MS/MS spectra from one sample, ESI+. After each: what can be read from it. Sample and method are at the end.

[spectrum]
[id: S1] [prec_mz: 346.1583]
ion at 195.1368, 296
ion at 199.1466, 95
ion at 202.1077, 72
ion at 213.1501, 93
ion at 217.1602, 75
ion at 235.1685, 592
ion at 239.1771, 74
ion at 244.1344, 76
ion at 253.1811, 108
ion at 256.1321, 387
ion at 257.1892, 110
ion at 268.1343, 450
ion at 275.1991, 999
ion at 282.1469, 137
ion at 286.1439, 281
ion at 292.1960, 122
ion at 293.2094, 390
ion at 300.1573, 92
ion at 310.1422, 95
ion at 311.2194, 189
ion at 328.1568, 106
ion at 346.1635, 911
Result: No formula scored well. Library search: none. Retention time: 973 s.

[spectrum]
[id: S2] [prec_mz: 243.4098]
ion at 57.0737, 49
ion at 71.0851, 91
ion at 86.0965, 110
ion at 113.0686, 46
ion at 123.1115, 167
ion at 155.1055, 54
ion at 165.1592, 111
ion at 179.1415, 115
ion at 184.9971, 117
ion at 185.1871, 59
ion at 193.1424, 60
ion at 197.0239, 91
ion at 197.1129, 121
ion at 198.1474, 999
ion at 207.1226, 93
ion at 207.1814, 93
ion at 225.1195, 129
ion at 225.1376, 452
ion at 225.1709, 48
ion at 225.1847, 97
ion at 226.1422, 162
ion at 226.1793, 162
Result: No formula scored well. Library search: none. Retention time: 978 s.

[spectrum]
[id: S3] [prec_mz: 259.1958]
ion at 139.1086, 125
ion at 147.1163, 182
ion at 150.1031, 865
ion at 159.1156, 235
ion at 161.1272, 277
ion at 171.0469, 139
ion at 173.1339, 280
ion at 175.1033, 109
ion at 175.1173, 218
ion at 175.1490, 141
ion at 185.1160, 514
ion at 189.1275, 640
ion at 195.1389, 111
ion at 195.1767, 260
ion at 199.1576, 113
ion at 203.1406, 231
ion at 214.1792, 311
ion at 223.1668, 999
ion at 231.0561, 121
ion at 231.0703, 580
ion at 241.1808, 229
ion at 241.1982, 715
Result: No formula scored well. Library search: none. Retention time: 986 s.

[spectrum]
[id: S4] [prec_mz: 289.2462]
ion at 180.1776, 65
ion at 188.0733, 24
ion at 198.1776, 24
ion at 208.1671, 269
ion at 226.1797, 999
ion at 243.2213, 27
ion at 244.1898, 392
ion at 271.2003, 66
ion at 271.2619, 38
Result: Mass differences fit C2H7N to 244.1898. Ion C15H33N2O3+, likely [M+NH4]+ of C15H29NO3; structure open. This scan alone may not settle the call. Estimated probability 0.80. Retention time: 979 s.
Possible structures for C15H29NO3 [M+NH4]+ (probability): N-Dodecanoyl-N-methylglycine, CCCCCCCCCCCC(=O)N(C)CC(=O)O (0.13); 7-(octanoylamino)heptanoic acid, CCCCCCCC(=O)NCCCCCCC(=O)O (0.03); 7-(octylamino)-7-oxoheptanoic acid, CCCCCCCCNC(=O)CCCCCC(=O)O (0.03); not listed (0.81)

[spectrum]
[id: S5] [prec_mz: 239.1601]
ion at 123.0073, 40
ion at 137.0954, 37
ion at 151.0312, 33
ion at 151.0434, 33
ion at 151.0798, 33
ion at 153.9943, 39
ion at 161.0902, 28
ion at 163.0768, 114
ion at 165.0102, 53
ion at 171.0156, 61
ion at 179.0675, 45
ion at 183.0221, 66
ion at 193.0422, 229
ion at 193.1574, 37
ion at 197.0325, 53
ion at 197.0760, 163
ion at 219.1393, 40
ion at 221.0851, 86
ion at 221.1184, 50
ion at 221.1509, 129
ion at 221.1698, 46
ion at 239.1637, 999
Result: Mass differences fit H2O to 221.1509. No formula scored well. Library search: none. Retention time: 986 s.

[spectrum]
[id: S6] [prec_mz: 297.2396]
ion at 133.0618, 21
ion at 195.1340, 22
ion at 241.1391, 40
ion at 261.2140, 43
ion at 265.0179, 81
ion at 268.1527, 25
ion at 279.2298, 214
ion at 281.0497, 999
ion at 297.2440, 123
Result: Mass differences fit H2O to 279.2298. Ion formula probably C18H33O3+. This ion alone may not settle the call. Much of the strong signal is not assigned to this ion. Retention time: 970 s.

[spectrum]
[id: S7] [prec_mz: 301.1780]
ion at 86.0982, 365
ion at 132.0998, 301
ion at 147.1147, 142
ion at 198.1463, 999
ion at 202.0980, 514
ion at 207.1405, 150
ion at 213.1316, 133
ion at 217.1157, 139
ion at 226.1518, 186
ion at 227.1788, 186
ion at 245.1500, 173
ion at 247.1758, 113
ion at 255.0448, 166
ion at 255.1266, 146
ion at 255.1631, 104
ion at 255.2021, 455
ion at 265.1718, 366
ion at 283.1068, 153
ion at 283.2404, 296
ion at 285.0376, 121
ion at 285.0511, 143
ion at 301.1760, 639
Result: Mass differences fit C2H2O3 to 227.1788. No formula scored well. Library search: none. Retention time: 976 s.

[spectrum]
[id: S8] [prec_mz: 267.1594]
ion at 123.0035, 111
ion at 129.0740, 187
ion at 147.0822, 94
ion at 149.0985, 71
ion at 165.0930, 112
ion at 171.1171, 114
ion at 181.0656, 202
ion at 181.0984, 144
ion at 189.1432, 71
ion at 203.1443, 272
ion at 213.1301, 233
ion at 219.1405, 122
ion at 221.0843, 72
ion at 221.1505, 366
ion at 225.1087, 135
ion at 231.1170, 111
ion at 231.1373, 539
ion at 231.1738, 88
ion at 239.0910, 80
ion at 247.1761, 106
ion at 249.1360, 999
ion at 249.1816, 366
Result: Mass differences fit 3 H2O to 213.1301, CH2O2 + H2O to 203.1443. No formula scored well. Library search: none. Retention time: 986 s.

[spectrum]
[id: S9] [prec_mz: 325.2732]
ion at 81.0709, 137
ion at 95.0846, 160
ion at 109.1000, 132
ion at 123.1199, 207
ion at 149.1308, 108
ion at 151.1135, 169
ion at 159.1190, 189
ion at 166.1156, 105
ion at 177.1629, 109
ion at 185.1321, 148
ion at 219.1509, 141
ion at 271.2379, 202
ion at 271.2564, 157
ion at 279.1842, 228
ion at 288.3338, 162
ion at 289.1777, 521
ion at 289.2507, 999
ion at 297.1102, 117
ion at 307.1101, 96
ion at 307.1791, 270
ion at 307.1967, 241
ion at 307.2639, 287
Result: Mass differences fit H2O to 307.2639. Ion formula probably C20H37O3+. This scan alone may not settle the call. Retention time: 985 s.

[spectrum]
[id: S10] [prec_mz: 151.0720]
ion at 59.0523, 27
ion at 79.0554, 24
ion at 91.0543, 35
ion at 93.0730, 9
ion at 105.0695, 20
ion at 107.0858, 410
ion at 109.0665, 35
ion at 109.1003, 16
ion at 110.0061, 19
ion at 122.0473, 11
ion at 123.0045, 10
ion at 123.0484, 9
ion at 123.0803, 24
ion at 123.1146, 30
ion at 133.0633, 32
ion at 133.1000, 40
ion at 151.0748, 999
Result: No formula scored well. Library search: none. Retention time: 982 s.

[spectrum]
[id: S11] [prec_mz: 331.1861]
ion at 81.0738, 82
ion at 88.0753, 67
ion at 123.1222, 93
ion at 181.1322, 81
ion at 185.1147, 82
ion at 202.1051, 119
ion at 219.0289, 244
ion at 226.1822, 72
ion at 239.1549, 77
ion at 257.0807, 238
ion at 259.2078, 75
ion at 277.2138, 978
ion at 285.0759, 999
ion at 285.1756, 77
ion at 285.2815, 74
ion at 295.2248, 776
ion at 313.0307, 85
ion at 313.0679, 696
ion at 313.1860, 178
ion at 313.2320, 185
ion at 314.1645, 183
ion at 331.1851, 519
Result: Small ions: 88.0753 C4H10NO+. No formula scored well. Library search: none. Retention time: 977 s.

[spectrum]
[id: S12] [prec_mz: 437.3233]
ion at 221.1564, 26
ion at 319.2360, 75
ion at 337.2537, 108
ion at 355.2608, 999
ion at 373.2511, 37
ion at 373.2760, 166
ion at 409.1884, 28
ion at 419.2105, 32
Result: Ion formula probably C26H45O5+. This scan alone may not settle the call. Estimated probability 0.88. Retention time: 970 s.
Possible structures for C26H44O5 [M+H]+ (probability): CCOC(=O)CCC(C)C1CCC2C3C(O)CC4CC(O)CCC4(C)C3CC(O)C12C (0.10); CCOC1CCC2(C)C(C1)CC(O)C1C2CC(O)C2(C)C(C(C)CCC(=O)O)CCC12 (0.05); not listed (0.85)

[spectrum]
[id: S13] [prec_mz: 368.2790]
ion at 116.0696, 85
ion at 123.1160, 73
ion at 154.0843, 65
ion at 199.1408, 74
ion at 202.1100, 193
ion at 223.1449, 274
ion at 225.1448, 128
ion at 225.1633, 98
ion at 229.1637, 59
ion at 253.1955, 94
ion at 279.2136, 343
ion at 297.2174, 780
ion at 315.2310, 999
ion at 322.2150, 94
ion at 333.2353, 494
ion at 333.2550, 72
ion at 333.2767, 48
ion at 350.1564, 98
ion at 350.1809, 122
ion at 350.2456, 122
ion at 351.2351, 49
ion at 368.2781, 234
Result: Ion formula probably C21H38NO4+. Retention time: 985 s.

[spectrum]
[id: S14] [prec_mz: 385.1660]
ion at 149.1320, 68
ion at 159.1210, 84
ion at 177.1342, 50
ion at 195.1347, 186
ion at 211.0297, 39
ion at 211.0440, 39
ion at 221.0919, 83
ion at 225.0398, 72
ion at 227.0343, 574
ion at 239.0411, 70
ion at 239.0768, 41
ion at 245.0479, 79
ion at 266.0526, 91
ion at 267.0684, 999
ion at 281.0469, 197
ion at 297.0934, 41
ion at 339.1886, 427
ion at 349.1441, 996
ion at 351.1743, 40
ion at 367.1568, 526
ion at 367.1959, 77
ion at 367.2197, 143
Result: Mass differences fit H2O to 367.1568. Small ions: 149.1320 C11H17+. No formula scored well. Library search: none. Retention time: 988 s.

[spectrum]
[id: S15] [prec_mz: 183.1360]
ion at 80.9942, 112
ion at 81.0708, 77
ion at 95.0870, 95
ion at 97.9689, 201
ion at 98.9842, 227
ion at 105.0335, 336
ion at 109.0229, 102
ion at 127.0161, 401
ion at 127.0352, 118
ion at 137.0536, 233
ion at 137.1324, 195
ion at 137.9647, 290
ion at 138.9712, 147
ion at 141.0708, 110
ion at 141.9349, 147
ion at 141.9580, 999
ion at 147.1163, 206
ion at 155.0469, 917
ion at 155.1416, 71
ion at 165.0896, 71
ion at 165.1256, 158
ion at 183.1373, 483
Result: Mass differences fit H2O to 165.1256, 2 H2O to 147.1163, CH2O2 to 137.1324. Ion C11H19O2+, likely [M+H]+ of C11H18O2; structure open. Retention time: 981 s.

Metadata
Organism: Aspergillus sydowii
MS platform: TripleTOF 5600
Strain: EXF-12860
Treatment: 5.13 M NaCl
Material: culture supernatant
Method: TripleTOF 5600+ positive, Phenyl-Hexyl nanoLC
Time: 4 days
Title: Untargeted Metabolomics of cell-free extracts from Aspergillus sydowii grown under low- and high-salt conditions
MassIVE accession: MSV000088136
